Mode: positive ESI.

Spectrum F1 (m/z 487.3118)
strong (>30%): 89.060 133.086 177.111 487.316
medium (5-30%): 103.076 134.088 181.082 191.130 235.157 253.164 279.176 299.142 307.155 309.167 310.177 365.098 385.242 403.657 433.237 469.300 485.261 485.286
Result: Ion C22H47O11+, likely [M+H]+ of C22H46O11; structure open. Elutes at 174 s.
Structure candidates for C22H46O11 [M+H]+, most likely first: OCCOCCOCCOCCOCCCCOCCOCCOCCOCCOCCO: 0.35 | COCCOCCOCCOCCOCCOCCOCCOCCOCCOCCOC: 0.28 | CCOCCOCCOCCOCCOCCOCCOCCOCCOCCOCCO: 0.06 | none of these: 0.31
Peak formulas, by exact mass: 89.060 = C4H9O2+ | 103.076 = C5H11O2+ | 253.164 = C11H25O6+ | 385.242 = C17H37O9+ (loss of C5H10O2) | 469.300 = C22H45O10+ (loss of H2O) | 487.316 = precursor

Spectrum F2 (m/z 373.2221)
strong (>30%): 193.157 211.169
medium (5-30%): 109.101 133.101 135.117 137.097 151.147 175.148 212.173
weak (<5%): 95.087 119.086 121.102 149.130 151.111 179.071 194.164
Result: [M+H]+ of C19H32O7; a weak lead is CC1=C(CCC(C)OC2OC(CO)C(O)C(O)C2O)C(C)(C)CC(=O)C1 or something close to it. Elutes at 177 s.
Structure candidates for C19H32O7 [M+H]+, most likely first: CC1=C(CCC(C)OC2OC(CO)C(O)C(O)C2O)C(C)(C)CC(=O)C1: 0.56 | none of these: 0.44
Peak formulas, by exact mass: 109.101 = C8H13+ | 119.086 = C9H11+ | 135.117 = C10H15+ | 151.111 = C10H15O+ | 175.148 = C13H19+ (loss of C6H14O7) | 211.169 = C13H23O2+ (loss of C6H10O5)

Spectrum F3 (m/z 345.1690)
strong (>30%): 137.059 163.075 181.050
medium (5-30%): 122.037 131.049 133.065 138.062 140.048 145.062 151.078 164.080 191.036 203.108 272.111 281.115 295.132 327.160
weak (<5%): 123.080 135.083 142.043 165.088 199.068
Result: Tentatively Secoisolariciresinol, COc1cc(CC(CO)C(CO)Cc2ccc(O)c(OC)c2)ccc1O (C20H26O6, [M+H-H2O]+). Class: Dibenzylbutane lignans. Elutes at 170 s.
Structure candidates, most likely first: Secoisolariciresinol, COc1cc(CC(CO)C(CO)Cc2ccc(O)c(OC)c2)ccc1O as [M+H-H2O]+: 0.58 | 3,4-Divanillyltetrahydrofuran, COc1cc(CC2COCC2Cc2ccc(O)c(OC)c2)ccc1O as [M+H]+: 0.20 | none of these: 0.22
Peak formulas, by exact mass: 131.049 = C9H7O+ | 133.065 = C9H9O+ | 137.059 = C8H9O2+ | 163.075 = C10H11O2+ (loss of C10H14O3) | 181.050 = C9H9O4+ (loss of C11H16O) | 295.132 = C19H19O3+ (loss of CH6O2) | 327.160 = C20H23O4+ (loss of H2O)

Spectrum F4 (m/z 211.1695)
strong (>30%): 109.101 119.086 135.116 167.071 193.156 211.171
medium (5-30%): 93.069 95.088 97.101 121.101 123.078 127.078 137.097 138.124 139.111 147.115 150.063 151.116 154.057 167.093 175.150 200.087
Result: Composition C13H23O2+; not identified further. Possibly formed in the source. Elutes at 177 s.

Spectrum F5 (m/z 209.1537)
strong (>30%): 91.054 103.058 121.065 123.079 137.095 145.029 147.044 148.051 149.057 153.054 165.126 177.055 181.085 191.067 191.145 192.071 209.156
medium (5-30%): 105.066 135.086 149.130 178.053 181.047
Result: Composition C13H21O2+; not identified further. Elutes at 171 s.

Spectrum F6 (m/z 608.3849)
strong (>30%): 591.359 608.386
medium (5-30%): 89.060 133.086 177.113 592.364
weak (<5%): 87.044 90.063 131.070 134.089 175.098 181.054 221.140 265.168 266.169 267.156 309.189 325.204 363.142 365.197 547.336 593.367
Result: [M+NH4]+ of C26H54O14, probably HO-PEG13-OH, OCCOCCOCCOCCOCCOCCOCCOCCOCCOCCOCCOCCOCCO. Class: Organooxygen compounds. Elutes at 166 s.
Structure candidates for C26H54O14 [M+NH4]+, most likely first: HO-PEG13-OH, OCCOCCOCCOCCOCCOCCOCCOCCOCCOCCOCCOCCOCCO: 0.84 | none of these: 0.16
Peak formulas, by exact mass: 87.044 = C4H7O2+ | 89.060 = C4H9O2+ from *CCOCCO | 591.359 = C26H55O14+ (loss of NH3) | 608.386 = precursor

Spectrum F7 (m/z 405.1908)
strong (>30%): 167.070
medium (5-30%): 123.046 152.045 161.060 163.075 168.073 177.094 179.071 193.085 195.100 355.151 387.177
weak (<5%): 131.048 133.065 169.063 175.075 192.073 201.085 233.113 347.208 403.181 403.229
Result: Ion C22H29O7+, likely [M+H]+ of C22H28O7; structure open. A better scan would help confirm this. Elutes at 172 s.
Structure candidates for C22H28O7 [M+H]+, most likely first: COc1cc(CCC(=O)CC(O)CCc2cc(OC)c(O)c(OC)c2)ccc1O: 0.09 | COc1cc(CCC(O)CC(=O)CCc2cc(OC)c(O)c(OC)c2)ccc1O: 0.03 | none of these: 0.88
Peak formulas, by exact mass: 161.060 = C10H9O2+ | 163.075 = C10H11O2+ | 167.070 = C9H11O3+ | 193.085 = C11H13O3+

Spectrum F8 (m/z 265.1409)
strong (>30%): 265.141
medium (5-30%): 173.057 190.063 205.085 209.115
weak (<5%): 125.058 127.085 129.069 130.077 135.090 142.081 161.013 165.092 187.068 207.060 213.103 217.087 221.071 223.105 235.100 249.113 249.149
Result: Best ion formula, uncertain: C13H22NaO4+. A better scan would help confirm this. Elutes at 173 s.

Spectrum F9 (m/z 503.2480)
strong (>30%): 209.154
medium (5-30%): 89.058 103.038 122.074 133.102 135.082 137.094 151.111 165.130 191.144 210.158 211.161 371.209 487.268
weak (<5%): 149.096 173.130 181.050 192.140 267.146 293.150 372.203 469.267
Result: Ion C24H39O11+, likely [M+H]+ of C24H38O11; structure open. A better scan would help confirm this. Elutes at 165 s.
Structure candidates for C24H38O11 [M+H]+, most likely first: CC1=C(C=CC(C)OC2OC(COC3OCC(O)C(O)C3O)C(O)C(O)C2O)C(C)(C)CC(=O)C1: 0.13 | none of these: 0.87
Peak formulas, by exact mass: 103.038 = C4H7O3+ | 181.050 = C9H9O4+ | 191.144 = C13H19O+ | 209.154 = C13H21O2+

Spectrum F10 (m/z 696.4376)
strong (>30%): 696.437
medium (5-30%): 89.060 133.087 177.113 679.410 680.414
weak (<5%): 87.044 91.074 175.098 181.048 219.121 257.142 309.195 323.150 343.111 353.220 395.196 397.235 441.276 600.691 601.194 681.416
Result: [M+NH4]+ of C30H62O16, probably HO-PEG15-OH, OCCOCCOCCOCCOCCOCCOCCOCCOCCOCCOCCOCCOCCOCCOCCO. A better scan would help confirm this. Elutes at 176 s.
Structure candidates for C30H62O16 [M+NH4]+, most likely first: HO-PEG15-OH, OCCOCCOCCOCCOCCOCCOCCOCCOCCOCCOCCOCCOCCOCCOCCO: 0.78 | none of these: 0.22
Peak formulas, by exact mass: 87.044 = C4H7O2+ | 89.060 = C4H9O2+ from *CCOCCO | 323.150 = C17H23O6+ | 353.220 = C19H31NO5+• | 679.410 = C30H63O16+ (loss of NH3) | 696.437 = precursor

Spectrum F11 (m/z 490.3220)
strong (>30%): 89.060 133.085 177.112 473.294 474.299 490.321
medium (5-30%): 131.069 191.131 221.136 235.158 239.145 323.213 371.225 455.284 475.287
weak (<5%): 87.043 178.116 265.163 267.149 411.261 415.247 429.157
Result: Best ion formula, uncertain: C21H48NO11+. This ion alone may not settle the call. Elutes at 162 s.
Peak formulas, by exact mass: 89.060 = C4H9O2+ | 455.284 = C21H43O10+ (loss of H2O + NH3) | 473.294 = C21H45O11+ (loss of NH3) | 490.321 = precursor

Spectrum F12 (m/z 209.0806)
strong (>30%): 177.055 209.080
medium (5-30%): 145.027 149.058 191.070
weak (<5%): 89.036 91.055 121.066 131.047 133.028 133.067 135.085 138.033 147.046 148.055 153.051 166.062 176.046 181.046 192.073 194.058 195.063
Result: Tentatively Sinapaldehyde, COc1cc(C=CC=O)cc(OC)c1O (C11H12O4, [M+H]+). A better scan would help confirm this. Elutes at 172 s.
Structure candidates for C11H12O4 [M+H]+, most likely first: Sinapaldehyde, COc1cc(C=CC=O)cc(OC)c1O: 0.60 | 6,8-dimethoxy-2H-chromen-7-ol, COc1cc2c(c(OC)c1O)OCC=C2: 0.05 | C=CCC1=CC(=O)C(OC)=C(OC)C1=O (in silico): 0.03 | none of these: 0.32
Peak formulas, by exact mass: 91.055 = C7H7+ (loss of C4H6O4) | 133.028 = C8H5O2+ (loss of C3H8O2) | 166.062 = C9H10O3+• | 177.055 = C10H9O3+ (loss of CH4O) | 191.070 = C11H11O3+ (loss of H2O) | 209.080 = precursor

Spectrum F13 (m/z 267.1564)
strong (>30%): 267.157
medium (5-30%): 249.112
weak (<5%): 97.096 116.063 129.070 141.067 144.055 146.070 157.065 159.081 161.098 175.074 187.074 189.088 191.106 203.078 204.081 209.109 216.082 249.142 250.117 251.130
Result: Composition C13H24NaO4+; not identified further. Elutes at 165 s.

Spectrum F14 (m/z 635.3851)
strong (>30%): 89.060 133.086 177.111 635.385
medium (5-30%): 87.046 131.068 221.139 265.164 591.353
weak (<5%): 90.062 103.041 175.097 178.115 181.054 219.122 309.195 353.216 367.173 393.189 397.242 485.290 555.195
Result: Tentatively HO-PEG14-OH, OCCOCCOCCOCCOCCOCCOCCOCCOCCOCCOCCOCCOCCOCCO (C28H58O15, [M+H]+). Class: Organooxygen compounds. Elutes at 172 s.
Structure candidates for C28H58O15 [M+H]+, most likely first: HO-PEG14-OH, OCCOCCOCCOCCOCCOCCOCCOCCOCCOCCOCCOCCOCCOCCO: 0.66 | none of these: 0.34
Peak formulas, by exact mass: 89.060 = C4H9O2+ | 219.122 = C10H19O5+ | 221.139 = C10H21O5+ | 265.164 = C12H25O6+ | 353.216 = C16H33O8+ | 397.242 = C18H37O9+ | 635.385 = precursor

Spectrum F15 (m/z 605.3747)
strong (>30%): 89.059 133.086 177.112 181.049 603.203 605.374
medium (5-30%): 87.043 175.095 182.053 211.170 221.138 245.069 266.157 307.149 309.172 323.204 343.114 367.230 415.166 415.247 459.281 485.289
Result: Tentatively COCCOCCOCCOCCOCCOCCOCCOCCOCCOCCOCCOCCOCCO (C27H56O14, [M+H]+). Elutes at 177 s.
Structure candidates for C27H56O14 [M+H]+, most likely first: COCCOCCOCCOCCOCCOCCOCCOCCOCCOCCOCCOCCOCCO: 0.69 | none of these: 0.31
Peak formulas, by exact mass: 87.043 = C4H7O2+ | 89.059 = C4H9O2+ | 181.049 = C9H9O4+ | 211.170 = C13H23O2+ | 221.138 = C10H21O5+ | 459.281 = C20H43O11+ (loss of C7H14O3) | 605.374 = precursor

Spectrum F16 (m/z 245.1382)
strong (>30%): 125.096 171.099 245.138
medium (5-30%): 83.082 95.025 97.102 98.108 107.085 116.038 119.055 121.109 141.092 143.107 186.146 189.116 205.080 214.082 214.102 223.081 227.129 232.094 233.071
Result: Composition C12H21O5+; not identified further. Elutes at 170 s.

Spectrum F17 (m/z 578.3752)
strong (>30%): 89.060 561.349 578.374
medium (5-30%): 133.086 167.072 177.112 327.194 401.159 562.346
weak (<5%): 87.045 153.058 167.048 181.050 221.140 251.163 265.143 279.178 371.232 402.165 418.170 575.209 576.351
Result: Ion C25H56NO13+, likely [M+NH4]+ of C25H52O13; structure open. Class: Organooxygen compounds. Elutes at 173 s.
Structure candidates for C25H52O13 [M+NH4]+, most likely first: COCCOCCOCCOCCOCCOCCOCCOCCOCCOCCOCCOCCO: 0.17 | OCCOCCOCCOCCOCCOCCCOCCOCCOCCOCCOCCOCCO (in silico): 0.11 | OCCOCCOCCOCCOCCCOCCOCCOCCOCCOCCOCCOCCO (in silico): 0.03 | none of these: 0.69
Peak formulas, by exact mass: 87.045 = C4H7O2+ | 89.060 = C4H9O2+ | 167.072 = C12H9N+• | 181.050 = C9H9O4+ | 251.163 = C15H23O3+ | 265.143 = C15H21O4+ | 561.349 = C25H53O13+ (loss of NH3) | 578.374 = precursor

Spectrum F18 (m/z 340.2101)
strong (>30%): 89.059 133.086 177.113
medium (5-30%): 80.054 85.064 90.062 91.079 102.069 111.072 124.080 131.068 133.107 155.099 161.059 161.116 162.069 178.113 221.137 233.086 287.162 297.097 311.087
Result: Small ions: 89.059 C4H9O2+. Often a marker: 89.059 (polyethylene glycol unit); isomers are possible. No formula scored well. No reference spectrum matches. Elutes at 176 s.

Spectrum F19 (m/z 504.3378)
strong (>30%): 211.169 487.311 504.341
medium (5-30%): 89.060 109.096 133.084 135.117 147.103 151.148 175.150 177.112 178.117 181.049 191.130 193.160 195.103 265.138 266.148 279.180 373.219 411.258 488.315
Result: Losses from the precursor: NH3 to 487.311. Small ions: 151.148 C11H19+, 135.117 C10H15+, 89.060 C4H9O2+. Often a marker: 89.060 (polyethylene glycol unit); isomers are possible. No formula scored well. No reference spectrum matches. Elutes at 173 s.

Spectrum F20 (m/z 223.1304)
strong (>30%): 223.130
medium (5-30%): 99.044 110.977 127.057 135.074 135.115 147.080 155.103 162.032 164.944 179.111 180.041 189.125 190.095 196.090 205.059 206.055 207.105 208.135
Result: Best ion formula, uncertain: C11H20NaO3+. A better scan would help confirm this. Elutes at 165 s.

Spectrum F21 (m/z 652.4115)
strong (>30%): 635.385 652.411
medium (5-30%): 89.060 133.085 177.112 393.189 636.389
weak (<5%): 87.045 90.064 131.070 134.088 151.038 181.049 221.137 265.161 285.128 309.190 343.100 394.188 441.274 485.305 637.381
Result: [M+NH4]+ of C28H58O15, probably HO-PEG14-OH, OCCOCCOCCOCCOCCOCCOCCOCCOCCOCCOCCOCCOCCOCCO. Class: Organooxygen compounds. Elutes at 171 s.
Structure candidates for C28H58O15 [M+NH4]+, most likely first: HO-PEG14-OH, OCCOCCOCCOCCOCCOCCOCCOCCOCCOCCOCCOCCOCCOCCO: 0.81 | none of these: 0.19
Peak formulas, by exact mass: 87.045 = C4H7O2+ | 89.060 = C4H9O2+ from *CCOCCO | 131.070 = C6H11O3+ | 181.049 = C9H9O4+ | 221.137 = C10H21O5+ from *CCOCCOCCOCCOCCO | 285.128 = C21H17O+ | 309.190 = C14H29O7+ from *CCOCCOCCOCCOCCOCCOCCO | 635.385 = C28H59O15+ (loss of NH3) | 652.411 = precursor

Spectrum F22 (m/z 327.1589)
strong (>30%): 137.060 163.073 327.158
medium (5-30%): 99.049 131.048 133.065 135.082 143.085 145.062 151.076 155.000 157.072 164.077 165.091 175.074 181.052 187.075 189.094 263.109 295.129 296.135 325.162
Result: Composition C20H23O4+; not identified further. A better scan would help confirm this. Elutes at 170 s.
Structure candidates for C20H26O6 [M+H-2H2O]+, most likely first: Secoisolariciresinol, COc1cc(CC(CO)C(CO)Cc2ccc(O)c(OC)c2)ccc1O: 0.24 | none of these: 0.76
Peak formulas, by exact mass: 133.065 = C9H9O+ (loss of C11H14O3) | 137.060 = C8H9O2+ (loss of C12H14O2) | 143.085 = C11H11+ (loss of C9H12O4) | 151.076 = C9H11O2+ (loss of C11H12O2) | 165.091 = C10H13O2+ (loss of C10H10O2) | 187.075 = C12H11O2+ (loss of C8H12O2) | 327.158 = precursor
